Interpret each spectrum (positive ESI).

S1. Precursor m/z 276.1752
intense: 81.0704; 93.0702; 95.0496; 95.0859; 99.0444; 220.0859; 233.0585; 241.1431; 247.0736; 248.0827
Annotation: Fragments with one fitting formula: 95.0859 C7H11+, 93.0702 C7H9+, 81.0704 C6H9+. No formula scored well. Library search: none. Elutes at 3.4 min.

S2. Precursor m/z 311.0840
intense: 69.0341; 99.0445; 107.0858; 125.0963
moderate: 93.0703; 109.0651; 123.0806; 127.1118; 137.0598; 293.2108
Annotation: Fragments with one fitting formula: 107.0858 C8H11+, 93.0703 C7H9+, 69.0341 C4H5O+. Tentative formulas, best first: C18H16O3P+ (score 0.47, explains 78%); C19H16ClO2+ (score 0.15, explains 78%). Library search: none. Elutes at 3.3 min.

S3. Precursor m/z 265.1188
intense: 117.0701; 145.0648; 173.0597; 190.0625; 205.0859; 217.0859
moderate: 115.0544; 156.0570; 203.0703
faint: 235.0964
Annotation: C13H17N2O4+; most likely C13H16N2O4 as [M+H]+. No structure assigned. Confidence 0.76. Elutes at 3.4 min.
Peaks:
- 205.0859: C12H13O3+ (CH4N2O lost)
- 203.0703: C12H11O3+ (CH6N2O lost)
- 190.0625: C11H10O3+•
- 173.0597: C11H9O2+ (C2H8N2O2 lost)
- 156.0570: C11H8O+•
- 145.0648: C10H9O+ (C3H8N2O3 lost)
- 117.0701: C9H9+ (C4H8N2O4 lost)
- 115.0544: C9H7+ (C4H10N2O4 lost)

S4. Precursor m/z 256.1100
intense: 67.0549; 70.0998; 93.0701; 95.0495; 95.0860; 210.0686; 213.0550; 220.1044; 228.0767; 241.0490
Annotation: C13H19ClNO2+; most likely C13H18ClNO2 as [M+H]+. No structure assigned. This scan alone may not settle the call. Confidence 0.73. Elutes at 3.4 min.
Peaks:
- 213.0550: C10H12ClNO2+•
- 210.0686: C11H13ClNO+ (C2H6O lost)
- 95.0860: C7H11+ (C6H8ClNO2 lost)
- 95.0495: C6H7O+ (C7H12ClNO lost)
- 93.0701: C7H9+ (C6H10ClNO2 lost)
- 67.0549: C5H7+ (C8H12ClNO2 lost)
Structure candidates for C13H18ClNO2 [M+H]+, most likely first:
- hydroxybupropion, CC(NC(C)(C)CO)C(=O)c1cccc(Cl)c1 (10%)
- Radafaxine, CC1NC(C)(C)COC1(O)c1cccc(Cl)c1 (9%)
- none of these (81%)

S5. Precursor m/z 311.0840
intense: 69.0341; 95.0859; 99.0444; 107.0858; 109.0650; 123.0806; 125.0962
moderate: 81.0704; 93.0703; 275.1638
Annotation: Fragments with one fitting formula: 107.0858 C8H11+, 95.0859 C7H11+, 93.0703 C7H9+, 81.0704 C6H9+, 69.0341 C4H5O+. No formula scored well. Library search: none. Elutes at 3.4 min.

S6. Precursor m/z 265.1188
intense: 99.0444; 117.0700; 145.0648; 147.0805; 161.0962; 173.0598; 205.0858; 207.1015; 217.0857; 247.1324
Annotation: Tentative composition C13H17N2O4+. Confidence 0.60. Elutes at 3.4 min.
Peaks:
- 207.1015: C12H15O3+ (CH2N2O lost)
- 205.0858: C12H13O3+ (CH4N2O lost)
- 173.0598: C11H9O2+ (C2H8N2O2 lost)
- 161.0962: C11H13O+ (C2H4N2O3 lost)
- 147.0805: C10H11O+ (C3H6N2O3 lost)
- 145.0648: C10H9O+ (C3H8N2O3 lost)
- 117.0700: C9H9+ (C4H8N2O4 lost)
- 99.0444: C5H7O2+ (C8H10N2O2 lost)

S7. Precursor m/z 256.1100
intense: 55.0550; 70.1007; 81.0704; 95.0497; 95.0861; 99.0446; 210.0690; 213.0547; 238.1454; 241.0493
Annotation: Tentative composition C13H19ClNO2+. This scan alone may not settle the call. Confidence 0.73. Elutes at 3.4 min.
Peaks:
- 213.0547: C10H12ClNO2+•
- 210.0690: C11H13ClNO+ (C2H6O lost)
- 99.0446: C5H7O2+ (C8H12ClN lost)
- 95.0861: C7H11+ (C6H8ClNO2 lost)
- 95.0497: C6H7O+ (C7H12ClNO lost)
- 81.0704: C6H9+ (C7H10ClNO2 lost)
- 55.0550: C4H7+
Structure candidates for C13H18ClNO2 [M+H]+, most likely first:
- hydroxybupropion, CC(NC(C)(C)CO)C(=O)c1cccc(Cl)c1 (9%)
- Radafaxine, CC1NC(C)(C)COC1(O)c1cccc(Cl)c1 (8%)
- none of these (83%)

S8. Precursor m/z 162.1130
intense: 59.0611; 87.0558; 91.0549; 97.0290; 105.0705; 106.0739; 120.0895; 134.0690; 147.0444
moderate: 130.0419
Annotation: Tentative composition C7H16NO3+. Some main peaks are unassigned, so the spectrum may be mixed. Elutes at 3.4 min.

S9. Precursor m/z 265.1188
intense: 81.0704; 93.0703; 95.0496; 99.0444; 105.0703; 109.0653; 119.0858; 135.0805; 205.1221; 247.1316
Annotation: [M+H]+ of C13H16N2O4, probably Phenylacetylglutamine, NC(=O)CCC(NC(=O)Cc1ccccc1)C(=O)O. Likely class: Carboxylic acids and derivatives. This scan alone may not settle the call. Confidence 0.75. Elutes at 3.3 min.
Peaks:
- 135.0805: C9H11O+ (C4H6N2O3 lost)
- 119.0858: C9H11+ (C4H6N2O4 lost)
- 109.0653: C7H9O+ (C6H8N2O3 lost)
- 105.0703: C8H9+ (C5H8N2O4 lost)
- 99.0444: C5H7O2+ (C8H10N2O2 lost)
- 95.0496: C6H7O+ (C7H10N2O3 lost)
- 93.0703: C7H9+ (C6H8N2O4 lost)
- 81.0704: C6H9+ (C7H8N2O4 lost)
Structure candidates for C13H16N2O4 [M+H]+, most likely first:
- Phenylacetylglutamine, NC(=O)CCC(NC(=O)Cc1ccccc1)C(=O)O (75%)
- none of these (25%)

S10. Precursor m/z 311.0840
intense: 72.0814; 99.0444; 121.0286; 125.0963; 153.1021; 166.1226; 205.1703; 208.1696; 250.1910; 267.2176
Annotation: Fragments with one fitting formula: 72.0814 C4H10N+. No formula scored well. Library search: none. Elutes at 3.4 min.

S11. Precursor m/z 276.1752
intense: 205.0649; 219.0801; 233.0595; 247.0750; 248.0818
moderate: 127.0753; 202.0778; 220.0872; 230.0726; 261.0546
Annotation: No formula scored well. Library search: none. Elutes at 3.4 min.

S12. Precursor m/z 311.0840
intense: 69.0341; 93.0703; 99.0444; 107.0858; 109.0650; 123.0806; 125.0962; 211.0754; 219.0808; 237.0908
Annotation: Fragments with one fitting formula: 107.0858 C8H11+, 93.0703 C7H9+, 69.0341 C4H5O+. Tentative formulas, best first: C18H16O3P+ (score 0.41, explains 91%); C19H16ClO2+ (score 0.39, explains 91%). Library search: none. Elutes at 3.4 min.

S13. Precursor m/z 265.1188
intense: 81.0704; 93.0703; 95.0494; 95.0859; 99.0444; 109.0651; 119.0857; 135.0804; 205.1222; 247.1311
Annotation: [M+H]+ of C13H16N2O4, probably Phenylacetylglutamine, NC(=O)CCC(NC(=O)Cc1ccccc1)C(=O)O. Likely class: Carboxylic acids and derivatives. This scan alone may not settle the call. Confidence 0.75. Elutes at 3.3 min.
Peaks:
- 135.0804: C9H11O+ (C4H6N2O3 lost)
- 119.0857: C9H11+ (C4H6N2O4 lost)
- 109.0651: C7H9O+ (C6H8N2O3 lost)
- 99.0444: C5H7O2+ (C8H10N2O2 lost)
- 95.0859: C7H11+ (C6H6N2O4 lost)
- 95.0494: C6H7O+ (C7H10N2O3 lost)
- 93.0703: C7H9+ (C6H8N2O4 lost)
- 81.0704: C6H9+ (C7H8N2O4 lost)
Structure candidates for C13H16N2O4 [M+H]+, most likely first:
- Phenylacetylglutamine, NC(=O)CCC(NC(=O)Cc1ccccc1)C(=O)O (75%)
- none of these (25%)

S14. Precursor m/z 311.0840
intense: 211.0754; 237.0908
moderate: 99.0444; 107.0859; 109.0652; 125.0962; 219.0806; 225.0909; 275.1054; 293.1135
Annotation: Fragments with one fitting formula: 107.0859 C8H11+. Tentative formulas, best first: C19H16ClO2+ (score 0.39, explains 87%); C18H16O3P+ (score 0.37, explains 86%). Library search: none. Elutes at 3.4 min.

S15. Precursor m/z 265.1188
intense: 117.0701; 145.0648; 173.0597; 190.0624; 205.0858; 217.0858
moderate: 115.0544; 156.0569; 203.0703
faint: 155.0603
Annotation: C13H17N2O4+; most likely C13H16N2O4 as [M+H]+. No structure assigned. Confidence 0.76. Elutes at 3.4 min.
Peaks:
- 205.0858: C12H13O3+ (CH4N2O lost)
- 203.0703: C12H11O3+ (CH6N2O lost)
- 190.0624: C11H10O3+•
- 173.0597: C11H9O2+ (C2H8N2O2 lost)
- 156.0569: C11H8O+•
- 155.0603: C10H7N2+ (C3H10O4 lost)
- 145.0648: C10H9O+ (C3H8N2O3 lost)
- 117.0701: C9H9+ (C4H8N2O4 lost)
- 115.0544: C9H7+ (C4H10N2O4 lost)

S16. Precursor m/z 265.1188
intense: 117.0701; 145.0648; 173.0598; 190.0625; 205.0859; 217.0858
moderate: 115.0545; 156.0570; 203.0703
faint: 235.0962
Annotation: C13H17N2O4+; most likely C13H16N2O4 as [M+H]+. No structure assigned. Confidence 0.76. Elutes at 3.4 min.
Peaks:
- 205.0859: C12H13O3+ (CH4N2O lost)
- 203.0703: C12H11O3+ (CH6N2O lost)
- 190.0625: C11H10O3+•
- 173.0598: C11H9O2+ (C2H8N2O2 lost)
- 156.0570: C11H8O+•
- 145.0648: C10H9O+ (C3H8N2O3 lost)
- 117.0701: C9H9+ (C4H8N2O4 lost)
- 115.0545: C9H7+ (C4H10N2O4 lost)

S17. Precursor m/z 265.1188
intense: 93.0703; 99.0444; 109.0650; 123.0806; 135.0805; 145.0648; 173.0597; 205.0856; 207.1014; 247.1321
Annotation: [M+H]+ of C13H16N2O4, probably Phenylacetylglutamine, NC(=O)CCC(NC(=O)Cc1ccccc1)C(=O)O. Likely class: Carboxylic acids and derivatives. This scan alone may not settle the call. Confidence 0.75. Elutes at 3.4 min.
Peaks:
- 207.1014: C12H15O3+ (CH2N2O lost)
- 205.0856: C12H13O3+ (CH4N2O lost)
- 173.0597: C11H9O2+ (C2H8N2O2 lost)
- 145.0648: C10H9O+ (C3H8N2O3 lost)
- 135.0805: C9H11O+ (C4H6N2O3 lost)
- 123.0806: C8H11O+ (C5H6N2O3 lost)
- 109.0650: C7H9O+ (C6H8N2O3 lost)
- 99.0444: C5H7O2+ (C8H10N2O2 lost)
- 93.0703: C7H9+ (C6H8N2O4 lost)
Structure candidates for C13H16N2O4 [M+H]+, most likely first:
- Phenylacetylglutamine, NC(=O)CCC(NC(=O)Cc1ccccc1)C(=O)O (75%)
- none of these (25%)

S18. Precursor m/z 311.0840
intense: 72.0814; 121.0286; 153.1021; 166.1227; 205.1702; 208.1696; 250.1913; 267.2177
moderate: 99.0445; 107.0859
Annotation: Fragments with one fitting formula: 107.0859 C8H11+, 72.0814 C4H10N+. No formula scored well. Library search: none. Elutes at 3.4 min.

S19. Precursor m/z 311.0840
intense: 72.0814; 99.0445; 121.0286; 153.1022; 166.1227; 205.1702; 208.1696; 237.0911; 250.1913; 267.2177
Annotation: Fragments with one fitting formula: 72.0814 C4H10N+. No formula scored well. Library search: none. Elutes at 3.4 min.

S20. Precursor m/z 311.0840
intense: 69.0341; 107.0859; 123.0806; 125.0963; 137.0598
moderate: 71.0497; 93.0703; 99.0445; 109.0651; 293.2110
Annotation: Fragments with one fitting formula: 107.0859 C8H11+, 93.0703 C7H9+, 71.0497 C4H7O+, 69.0341 C4H5O+. Tentative formulas, best first: C18H16O3P+ (score 0.40, explains 82%); C19H16ClO2+ (score 0.38, explains 82%). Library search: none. Elutes at 3.3 min.

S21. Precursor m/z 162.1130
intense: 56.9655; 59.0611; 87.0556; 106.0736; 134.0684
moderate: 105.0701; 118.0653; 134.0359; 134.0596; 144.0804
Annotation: Ion formula C7H16NO3+; adduct and structure open. Some main peaks are unassigned, so the spectrum may be mixed. Elutes at 3.4 min.

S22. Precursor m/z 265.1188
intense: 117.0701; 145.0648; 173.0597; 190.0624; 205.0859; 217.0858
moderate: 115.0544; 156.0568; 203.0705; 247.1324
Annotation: C13H17N2O4+; most likely C13H16N2O4 as [M+H]+. No structure assigned. Confidence 0.74. Elutes at 3.4 min.
Peaks:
- 205.0859: C12H13O3+ (CH4N2O lost)
- 203.0705: C12H11O3+ (CH6N2O lost)
- 190.0624: C11H10O3+•
- 173.0597: C11H9O2+ (C2H8N2O2 lost)
- 156.0568: C11H8O+•
- 145.0648: C10H9O+ (C3H8N2O3 lost)
- 117.0701: C9H9+ (C4H8N2O4 lost)
- 115.0544: C9H7+ (C4H10N2O4 lost)

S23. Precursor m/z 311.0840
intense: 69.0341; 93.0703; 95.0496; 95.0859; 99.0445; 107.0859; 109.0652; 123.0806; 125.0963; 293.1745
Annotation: Fragments with one fitting formula: 107.0859 C8H11+, 95.0859 C7H11+, 93.0703 C7H9+, 69.0341 C4H5O+. Tentative formulas, best first: C19H16ClO2+ (score 0.37, explains 87%); C18H16O3P+ (score 0.32, explains 87%). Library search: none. Elutes at 3.4 min.

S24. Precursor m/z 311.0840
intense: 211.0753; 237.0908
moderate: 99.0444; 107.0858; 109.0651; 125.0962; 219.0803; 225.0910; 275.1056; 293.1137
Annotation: Neutral losses: HCl to 275.1056. Fragments with one fitting formula: 107.0858 C8H11+. Tentative formulas, best first: C18H16O3P+ (score 0.45, explains 91%); C19H16ClO2+ (score 0.42, explains 95%). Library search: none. Elutes at 3.4 min.

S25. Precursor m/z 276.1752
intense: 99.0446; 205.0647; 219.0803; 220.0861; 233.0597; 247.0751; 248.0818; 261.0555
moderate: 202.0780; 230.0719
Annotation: Tentative composition C20H22N+. This spectrum alone may not be enough to confirm it. Elutes at 3.4 min.

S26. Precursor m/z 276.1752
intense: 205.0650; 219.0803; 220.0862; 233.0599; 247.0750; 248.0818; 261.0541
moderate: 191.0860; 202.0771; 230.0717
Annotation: No formula scored well. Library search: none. Elutes at 3.4 min.

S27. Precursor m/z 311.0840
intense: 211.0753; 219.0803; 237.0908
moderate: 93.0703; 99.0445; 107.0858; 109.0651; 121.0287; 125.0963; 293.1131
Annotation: Fragments with one fitting formula: 107.0858 C8H11+, 93.0703 C7H9+. Tentative formulas, best first: C18H16O3P+ (score 0.48, explains 91%); C19H16ClO2+ (score 0.42, explains 91%). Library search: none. Elutes at 3.4 min.

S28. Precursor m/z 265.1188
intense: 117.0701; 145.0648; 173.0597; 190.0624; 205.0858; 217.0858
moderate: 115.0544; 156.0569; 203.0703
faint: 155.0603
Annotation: C13H17N2O4+; most likely C13H16N2O4 as [M+H]+. No structure assigned. Confidence 0.76. Elutes at 3.4 min.
Peaks:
- 205.0858: C12H13O3+ (CH4N2O lost)
- 203.0703: C12H11O3+ (CH6N2O lost)
- 190.0624: C11H10O3+•
- 173.0597: C11H9O2+ (C2H8N2O2 lost)
- 156.0569: C11H8O+•
- 155.0603: C10H7N2+ (C3H10O4 lost)
- 145.0648: C10H9O+ (C3H8N2O3 lost)
- 117.0701: C9H9+ (C4H8N2O4 lost)
- 115.0544: C9H7+ (C4H10N2O4 lost)

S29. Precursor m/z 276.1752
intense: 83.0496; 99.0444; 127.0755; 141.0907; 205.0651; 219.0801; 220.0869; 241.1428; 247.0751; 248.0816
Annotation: No formula scored well. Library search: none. Elutes at 3.4 min.

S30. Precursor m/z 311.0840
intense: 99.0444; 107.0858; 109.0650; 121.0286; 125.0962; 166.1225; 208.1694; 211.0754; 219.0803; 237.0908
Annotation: Fragments with one fitting formula: 107.0858 C8H11+. No formula scored well. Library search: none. Elutes at 3.4 min.

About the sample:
Source given for the study: chemicals
Instrument: Q Exactive Plus
Sample: time: 45 min; setting: Floor surface; dose: 0.1 uM; material: phenylacetyl L-glutamine
Project: Swabbing Project Massive Documents data
Repository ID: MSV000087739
